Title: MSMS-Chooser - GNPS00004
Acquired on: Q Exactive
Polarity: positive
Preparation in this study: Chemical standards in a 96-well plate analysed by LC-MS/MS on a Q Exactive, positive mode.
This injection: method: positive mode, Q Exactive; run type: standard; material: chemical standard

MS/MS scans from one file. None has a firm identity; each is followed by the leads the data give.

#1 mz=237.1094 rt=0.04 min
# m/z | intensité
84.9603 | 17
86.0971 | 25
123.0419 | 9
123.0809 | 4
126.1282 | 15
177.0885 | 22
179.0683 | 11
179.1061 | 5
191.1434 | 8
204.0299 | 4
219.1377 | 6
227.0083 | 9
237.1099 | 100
Precursor loses C2H4O2 to 177.0885.

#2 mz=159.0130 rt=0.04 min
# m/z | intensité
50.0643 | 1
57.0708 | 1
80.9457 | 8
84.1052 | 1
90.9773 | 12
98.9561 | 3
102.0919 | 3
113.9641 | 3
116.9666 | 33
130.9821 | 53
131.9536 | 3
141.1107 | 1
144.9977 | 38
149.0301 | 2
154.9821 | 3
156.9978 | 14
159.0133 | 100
Likely inorganic or metal-containing ion. Estimated probability 0.80.

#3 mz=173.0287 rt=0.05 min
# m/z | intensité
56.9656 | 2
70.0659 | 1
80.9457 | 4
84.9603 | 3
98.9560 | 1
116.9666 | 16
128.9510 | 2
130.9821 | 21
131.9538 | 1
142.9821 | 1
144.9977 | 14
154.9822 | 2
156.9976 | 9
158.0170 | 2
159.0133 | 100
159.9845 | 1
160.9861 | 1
Likely magnesium adduct ion: MgC4H6N4ONa+. Estimated probability 0.83.

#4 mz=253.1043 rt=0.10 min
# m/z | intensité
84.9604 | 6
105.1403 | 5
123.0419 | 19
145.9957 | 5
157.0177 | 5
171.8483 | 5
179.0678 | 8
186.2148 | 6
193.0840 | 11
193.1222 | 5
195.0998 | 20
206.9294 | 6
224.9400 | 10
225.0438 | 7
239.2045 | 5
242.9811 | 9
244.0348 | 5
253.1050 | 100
Best ion formula, uncertain: C11H18NaO5+. This spectrum alone may not be enough to confirm it.

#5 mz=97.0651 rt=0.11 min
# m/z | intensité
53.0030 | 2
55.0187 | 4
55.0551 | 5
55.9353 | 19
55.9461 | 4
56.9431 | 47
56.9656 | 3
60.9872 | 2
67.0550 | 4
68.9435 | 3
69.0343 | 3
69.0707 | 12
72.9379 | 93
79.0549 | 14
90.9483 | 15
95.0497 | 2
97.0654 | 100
Best ion formula, uncertain: C6H9O+. This spectrum alone may not be enough to confirm it. Some main peaks are unassigned, so the spectrum may be mixed.

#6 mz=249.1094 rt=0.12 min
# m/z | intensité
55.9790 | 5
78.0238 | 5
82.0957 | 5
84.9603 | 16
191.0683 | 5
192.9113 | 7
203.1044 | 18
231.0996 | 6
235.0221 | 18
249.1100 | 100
Ion formula C12H18NaO4+; adduct and structure open. This ion alone may not settle the call.

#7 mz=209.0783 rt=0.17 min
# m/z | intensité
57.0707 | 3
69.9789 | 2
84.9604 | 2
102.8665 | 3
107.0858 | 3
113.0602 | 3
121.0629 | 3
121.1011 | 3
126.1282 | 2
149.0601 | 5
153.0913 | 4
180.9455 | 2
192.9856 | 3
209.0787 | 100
Best ion formula, uncertain: C9H14NaO4+. Estimated probability 0.81.
Assigned peaks: 57.0707 = C4H9+; 107.0858 = C8H11+; 113.0602 = C6H9O2+ loss of C3H5NaO2; 121.0629 = C6H10NaO+ loss of C3H4O3; 149.0601 = C9H9O2+ loss of H5NaO2; 209.0787 = precursor

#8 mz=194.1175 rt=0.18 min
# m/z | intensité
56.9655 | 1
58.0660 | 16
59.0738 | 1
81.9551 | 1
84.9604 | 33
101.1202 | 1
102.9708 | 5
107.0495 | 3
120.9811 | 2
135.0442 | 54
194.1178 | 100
Tentatively (4-carboxyphenyl)methyl-trimethylazanium, C[N+](C)(C)Cc1ccc(C(=O)O)cc1 (C11H16NO2, [M]+). Estimated probability 0.53.
Ranked candidates for C11H16NO2 [M]+: (4-carboxyphenyl)methyl-trimethylazanium, C[N+](C)(C)Cc1ccc(C(=O)O)cc1 (0.53); (3-carboxyphenyl)methyl-trimethylazanium, C[N+](C)(C)Cc1cccc(C(=O)O)c1 (0.05); none of these (0.42)
Assigned peaks: 58.0660 = C3H8N+; 107.0495 = C7H7O+ loss of C4H9NO; 135.0442 = C8H7O2+ loss of C3H9N; 194.1178 = precursor

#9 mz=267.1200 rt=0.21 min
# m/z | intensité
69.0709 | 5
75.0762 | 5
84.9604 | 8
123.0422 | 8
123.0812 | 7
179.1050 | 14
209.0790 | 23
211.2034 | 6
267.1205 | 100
Likely formula C12H20O5 ([M+Na]+, ion C12H20NaO5+). Estimated probability 0.71.
Assigned peaks: 69.0709 = C5H9+; 123.0422 = C5H8NaO2+; 123.0812 = C8H11O+; 179.1050 = C9H16NaO2+ loss of C3H4O3; 209.0790 = C9H14NaO4+ loss of C3H6O; 267.1205 = precursor

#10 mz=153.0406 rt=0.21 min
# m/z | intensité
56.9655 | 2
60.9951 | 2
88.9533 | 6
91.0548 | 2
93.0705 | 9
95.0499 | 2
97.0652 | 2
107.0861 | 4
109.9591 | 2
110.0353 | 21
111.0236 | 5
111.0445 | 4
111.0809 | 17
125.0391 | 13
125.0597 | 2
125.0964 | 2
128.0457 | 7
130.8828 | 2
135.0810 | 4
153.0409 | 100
Likely formula C5H4N4O2 ([M+H]+, ion C5H5N4O2+).
